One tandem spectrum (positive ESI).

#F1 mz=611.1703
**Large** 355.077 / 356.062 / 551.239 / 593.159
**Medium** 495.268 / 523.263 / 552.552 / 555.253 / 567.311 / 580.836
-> Precursor loses H2O to 593.159. Candidate ion formulas, none certain: C26H31N2O15+ (48% of fragment height); C31H32O11P+ (48% of fragment height). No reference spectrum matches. Observed at 10.2 min.

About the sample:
Acquired on: LTQ Velos ETD
Run type: blank
Method: lipidomics LC-MS/MS positive mode
Dataset: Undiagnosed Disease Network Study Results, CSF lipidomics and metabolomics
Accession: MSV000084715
